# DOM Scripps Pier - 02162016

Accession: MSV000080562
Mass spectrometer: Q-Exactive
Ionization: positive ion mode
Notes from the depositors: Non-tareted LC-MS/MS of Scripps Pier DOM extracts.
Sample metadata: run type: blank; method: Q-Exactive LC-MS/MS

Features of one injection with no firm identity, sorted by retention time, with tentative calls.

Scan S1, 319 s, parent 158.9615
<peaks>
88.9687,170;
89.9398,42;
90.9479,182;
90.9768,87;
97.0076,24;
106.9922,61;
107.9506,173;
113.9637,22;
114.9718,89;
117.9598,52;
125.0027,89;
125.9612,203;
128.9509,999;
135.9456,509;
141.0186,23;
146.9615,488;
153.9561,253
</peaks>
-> Likely inorganic or metal-containing ion. Estimated probability 0.80.

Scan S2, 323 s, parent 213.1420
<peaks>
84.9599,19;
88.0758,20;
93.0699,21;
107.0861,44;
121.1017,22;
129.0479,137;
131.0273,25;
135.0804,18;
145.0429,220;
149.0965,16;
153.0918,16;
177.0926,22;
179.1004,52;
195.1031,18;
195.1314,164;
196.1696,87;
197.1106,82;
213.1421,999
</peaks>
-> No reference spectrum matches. No confident formula. Precursor loses H2O to 195.1314. Low-mass fragments fit 121.1017 C9H13+, 107.0861 C8H11+, 93.0699 C7H9+.

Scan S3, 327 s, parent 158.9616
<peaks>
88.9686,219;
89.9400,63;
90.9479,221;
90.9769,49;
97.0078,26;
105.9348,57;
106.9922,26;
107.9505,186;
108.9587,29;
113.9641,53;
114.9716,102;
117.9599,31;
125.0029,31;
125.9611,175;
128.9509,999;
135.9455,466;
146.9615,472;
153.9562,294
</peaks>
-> Likely inorganic or metal-containing ion. Estimated probability 0.80.

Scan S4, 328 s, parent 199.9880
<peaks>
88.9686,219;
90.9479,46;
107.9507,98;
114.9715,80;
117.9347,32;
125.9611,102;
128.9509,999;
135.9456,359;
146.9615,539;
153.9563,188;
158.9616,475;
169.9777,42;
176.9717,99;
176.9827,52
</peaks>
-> Likely inorganic or metal-containing ion. Estimated probability 0.80.

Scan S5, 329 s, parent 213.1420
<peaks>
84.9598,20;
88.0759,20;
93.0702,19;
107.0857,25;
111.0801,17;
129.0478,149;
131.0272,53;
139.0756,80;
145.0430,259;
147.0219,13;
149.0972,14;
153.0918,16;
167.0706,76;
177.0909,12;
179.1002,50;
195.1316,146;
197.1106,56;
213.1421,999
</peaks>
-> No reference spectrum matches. No confident formula. Precursor loses H2O to 195.1316. Low-mass fragments fit 107.0857 C8H11+, 93.0702 C7H9+.

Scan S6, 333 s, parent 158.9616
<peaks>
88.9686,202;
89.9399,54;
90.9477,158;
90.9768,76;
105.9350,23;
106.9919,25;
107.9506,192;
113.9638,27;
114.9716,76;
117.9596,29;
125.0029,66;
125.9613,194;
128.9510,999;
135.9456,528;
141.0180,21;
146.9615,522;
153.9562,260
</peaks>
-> Likely inorganic or metal-containing ion. Estimated probability 0.80.

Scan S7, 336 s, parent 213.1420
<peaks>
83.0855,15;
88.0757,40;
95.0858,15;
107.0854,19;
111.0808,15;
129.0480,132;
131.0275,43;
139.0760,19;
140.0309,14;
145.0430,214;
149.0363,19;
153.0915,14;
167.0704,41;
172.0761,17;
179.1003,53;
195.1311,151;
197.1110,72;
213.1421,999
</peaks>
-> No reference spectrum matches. No confident formula. Precursor loses H2O to 195.1311. Low-mass fragments fit 107.0854 C8H11+, 95.0858 C7H11+, 83.0855 C6H11+.

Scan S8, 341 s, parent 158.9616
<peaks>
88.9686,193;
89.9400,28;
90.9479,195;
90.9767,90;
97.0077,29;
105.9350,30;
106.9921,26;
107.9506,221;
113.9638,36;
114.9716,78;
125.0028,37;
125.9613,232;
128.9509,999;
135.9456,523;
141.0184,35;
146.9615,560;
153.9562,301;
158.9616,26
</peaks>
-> Likely inorganic or metal-containing ion. Estimated probability 0.80.

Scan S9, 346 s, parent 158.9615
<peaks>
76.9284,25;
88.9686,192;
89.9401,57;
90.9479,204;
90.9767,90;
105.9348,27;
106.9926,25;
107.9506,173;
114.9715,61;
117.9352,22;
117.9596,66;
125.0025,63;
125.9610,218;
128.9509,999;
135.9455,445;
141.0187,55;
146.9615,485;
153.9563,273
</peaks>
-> Likely inorganic or metal-containing ion. Estimated probability 0.80.

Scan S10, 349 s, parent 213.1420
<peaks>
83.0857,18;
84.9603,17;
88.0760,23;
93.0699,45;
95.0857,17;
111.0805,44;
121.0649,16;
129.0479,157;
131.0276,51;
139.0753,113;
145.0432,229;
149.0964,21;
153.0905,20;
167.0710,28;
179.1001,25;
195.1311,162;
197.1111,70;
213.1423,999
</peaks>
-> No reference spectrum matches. No confident formula. Precursor loses H2O to 195.1311. Low-mass fragments fit 95.0857 C7H11+, 93.0699 C7H9+, 83.0857 C6H11+.

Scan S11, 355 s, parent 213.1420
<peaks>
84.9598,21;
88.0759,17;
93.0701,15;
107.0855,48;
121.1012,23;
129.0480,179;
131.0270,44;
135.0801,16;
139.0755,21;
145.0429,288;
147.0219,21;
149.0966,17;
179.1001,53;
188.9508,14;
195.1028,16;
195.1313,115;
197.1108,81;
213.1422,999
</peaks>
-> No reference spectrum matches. No confident formula. Precursor loses H2O to 195.1313. Low-mass fragments fit 121.1012 C9H13+, 107.0855 C8H11+, 93.0701 C7H9+.

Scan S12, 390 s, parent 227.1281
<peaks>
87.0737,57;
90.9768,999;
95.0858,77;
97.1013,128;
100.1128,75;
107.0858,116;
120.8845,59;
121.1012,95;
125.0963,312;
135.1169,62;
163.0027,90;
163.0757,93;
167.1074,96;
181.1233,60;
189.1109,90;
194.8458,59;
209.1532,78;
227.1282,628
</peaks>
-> Ion formula C12H19O4+; adduct and structure open. This scan alone may not settle the call.

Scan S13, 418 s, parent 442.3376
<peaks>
101.0961,23;
115.0758,91 = C6H11O2+;
117.0911,999 = C6H13O2+;
175.1332,462 = C9H19O3+;
233.1755,132 = C12H25O4+;
251.1850,61 = C12H27O5+;
309.2244,24;
425.3096,188
</peaks>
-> [M+NH4]+ of C21H44O8, probably PPG (7), CC(O)COC(C)COC(C)COC(C)COC(C)COC(C)COC(C)CO. Likely class: Organooxygen compounds. Estimated probability 0.76.
Structure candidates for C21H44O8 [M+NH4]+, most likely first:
PPG (7), CC(O)COC(C)COC(C)COC(C)COC(C)COC(C)COC(C)CO 76%
CC(O)COCC(C)OCC(C)OCC(C)OCC(C)OCC(C)OCC(C)O 4%
none of these 20%

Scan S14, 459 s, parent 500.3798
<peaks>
77.0856,22;
115.0756,107 = C6H11O2+;
117.0911,999 = C6H13O2+;
121.8687,24;
175.1330,489 = C9H19O3+;
197.2056,30;
233.1748,133 = C12H25O4+;
447.3450,37;
483.3529,138 = C24H51O9+
</peaks>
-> [M+NH4]+ of C24H50O9, probably PPG (8), CC(O)COC(C)COC(C)COC(C)COC(C)COC(C)COC(C)COC(C)CO. Likely class: Organooxygen compounds. Estimated probability 0.76.
Structure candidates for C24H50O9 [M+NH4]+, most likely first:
PPG (8), CC(O)COC(C)COC(C)COC(C)COC(C)COC(C)COC(C)COC(C)CO 76%
OCCCOCCCOCCCOCCCOCCCOCCCOCCCOCCCO 5%
CC(O)COC(C)COC(C)COC(C)COCC(C)OCC(C)OCC(C)OCC(C)O 4%
none of these 15%

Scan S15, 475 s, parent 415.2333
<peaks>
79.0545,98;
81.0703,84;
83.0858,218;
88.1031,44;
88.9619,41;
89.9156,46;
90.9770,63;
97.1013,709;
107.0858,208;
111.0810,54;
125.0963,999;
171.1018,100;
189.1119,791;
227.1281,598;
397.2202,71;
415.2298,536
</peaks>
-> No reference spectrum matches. Tentative formulas, best first: C21H35O8+ (score 0.85, explains 83%). Under C21H35O8+: fragments: 227.1281 C12H19O4+, 189.1119 C9H17O4+, 171.1018 C9H15O3+, 125.0963 C8H13O+, 111.0810 C7H11O+, 107.0858 C8H11+, 97.1013 C7H13+, 83.0858 C6H11+, 81.0703 C6H9+, 79.0545 C6H7+.

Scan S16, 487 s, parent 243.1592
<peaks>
81.0701,34 = C6H9+;
83.0859,55 = C6H11+;
97.1011,193 = C7H13+;
107.0857,64 = C8H11+;
125.0962,140 = C8H13O+;
131.1278,28;
151.9904,28;
165.0925,31;
197.0128,50;
215.1286,54 = C11H19O4+;
243.1594,999 = C13H23O4+ (precursor)
</peaks>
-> Best ion formula, uncertain: C13H23O4+. Estimated probability 0.80.
Structure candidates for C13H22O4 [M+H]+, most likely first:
(2-methoxy-3-propyloxan-3-yl) 2-methylprop-2-enoate, C=C(C)C(=O)OC1(CCC)CCCOC1OC 11%
none of these 89%

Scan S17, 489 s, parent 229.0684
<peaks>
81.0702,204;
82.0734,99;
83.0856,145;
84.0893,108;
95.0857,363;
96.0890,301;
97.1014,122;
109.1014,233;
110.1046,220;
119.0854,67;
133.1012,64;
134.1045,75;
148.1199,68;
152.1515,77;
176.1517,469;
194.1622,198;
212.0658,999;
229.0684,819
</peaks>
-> Best ion formula, uncertain: C14H13OS+.

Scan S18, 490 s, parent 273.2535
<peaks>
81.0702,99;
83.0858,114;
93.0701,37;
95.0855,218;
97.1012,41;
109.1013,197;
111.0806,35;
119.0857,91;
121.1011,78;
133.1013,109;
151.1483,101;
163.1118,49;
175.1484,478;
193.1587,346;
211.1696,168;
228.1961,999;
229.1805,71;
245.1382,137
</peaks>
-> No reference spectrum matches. No confident formula. Precursor loses C2H7N to 228.1961. Low-mass fragments fit 151.1483 C11H19+, 109.1013 C8H13+, 95.0855 C7H11+, 83.0858 C6H11+.

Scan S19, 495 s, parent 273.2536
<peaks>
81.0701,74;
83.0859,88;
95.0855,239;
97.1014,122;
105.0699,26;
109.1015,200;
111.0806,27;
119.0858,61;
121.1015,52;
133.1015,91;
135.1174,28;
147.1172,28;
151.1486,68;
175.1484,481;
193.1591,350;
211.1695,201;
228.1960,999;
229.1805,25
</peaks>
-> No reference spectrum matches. Tentative formulas, best first: C15H33N2O2+ (score 0.09, explains 68%). Precursor loses C2H7N to 228.1960. Low-mass fragments fit 109.1015 C8H13+, 97.1014 C7H13+, 95.0855 C7H11+, 83.0859 C6H11+, 81.0701 C6H9+.

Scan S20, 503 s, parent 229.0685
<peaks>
81.0701,50 = C6H9+;
95.0858,116;
96.0888,91;
109.1014,65;
110.1049,56;
176.1518,124;
194.1624,41;
211.0590,22;
212.0658,999 = C14H12S+•;
214.0456,24;
229.0686,789 = C14H13OS+ (precursor)
</peaks>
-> Best ion formula, uncertain: C14H13OS+. Estimated probability 0.65.

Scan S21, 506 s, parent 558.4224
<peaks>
89.0599,42 = C4H9O2+;
115.0755,136 = C6H11O2+;
117.0912,999 = C6H13O2+;
161.0124,38;
175.1330,498 = C9H19O3+;
211.1938,39;
233.1747,191 = C12H25O4+;
246.1343,39;
269.2999,34;
309.2188,33;
343.2621,41;
447.3475,46;
541.3944,39
</peaks>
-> [M+NH4]+ of C27H56O10; best candidate, uncertain: PPG (9), CC(O)COC(C)COC(C)COC(C)COC(C)COC(C)COC(C)COC(C)COC(C)CO. Likely class: Organooxygen compounds. Estimated probability 0.66.
Structure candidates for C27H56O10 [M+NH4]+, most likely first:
PPG (9), CC(O)COC(C)COC(C)COC(C)COC(C)COC(C)COC(C)COC(C)COC(C)CO 66%
none of these 34%

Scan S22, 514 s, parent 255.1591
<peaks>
83.0856,33;
93.0700,31;
95.0857,99 = C7H11+;
109.1015,215 = C8H13+;
111.0443,42 = C6H7O2+;
111.0808,34;
121.1013,40 = C9H13+;
135.0810,27;
135.1170,40 = C10H15+;
139.0753,181 = C8H11O2+;
149.0963,32;
149.1331,92 = C11H17+;
151.1482,112 = C11H19+;
167.1433,101 = C11H19O+;
191.1440,41 = C13H19O+;
195.1383,982 = C12H19O2+;
209.1170,30;
255.1591,999 = C14H23O4+ (precursor)
</peaks>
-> Likely formula C14H22O4 ([M+H]+, ion C14H23O4+). Estimated probability 0.88.

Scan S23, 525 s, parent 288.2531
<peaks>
85.1015,65 = C6H13+;
88.0759,445 = C4H10NO+;
106.0864,547 = C4H12NO2+;
120.0660,58 = C4H10NO3+;
120.1016,12;
138.1202,15;
165.1138,28;
198.1357,26;
242.2484,308 = C15H32NO+;
255.9693,15;
270.2426,62 = C16H32NO2+;
288.2536,999 = C16H34NO3+ (precursor)
</peaks>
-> [M+H]+ of C16H33NO3; probably Lauryl diethanolamide, CCCCCCCCCCCC(=O)N(CCO)CCO or a near isomer. Likely class: Fatty Acyls. Estimated probability 0.79.
Structure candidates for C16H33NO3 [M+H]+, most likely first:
Lauryl diethanolamide, CCCCCCCCCCCC(=O)N(CCO)CCO 79%
none of these 21%

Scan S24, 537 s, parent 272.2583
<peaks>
86.0603,59 = C4H8NO+;
100.0759,119 = C5H10NO+;
254.2480,999 = C16H32NO+;
272.2585,376 = C16H34NO2+ (precursor)
</peaks>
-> Likely formula C16H33NO2 ([M+H]+, ion C16H34NO2+). Estimated probability 0.81.
Structure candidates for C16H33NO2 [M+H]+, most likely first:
CCCCCCCCCCCCN1CCOC(O)C1 (in silico) 11%
none of these 89%

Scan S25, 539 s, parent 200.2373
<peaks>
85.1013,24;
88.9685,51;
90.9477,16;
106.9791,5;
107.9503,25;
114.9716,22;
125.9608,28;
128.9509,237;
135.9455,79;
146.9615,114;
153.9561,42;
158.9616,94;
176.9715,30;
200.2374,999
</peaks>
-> Best ion formula, uncertain: C13H30N+. This spectrum alone may not be enough to confirm it.
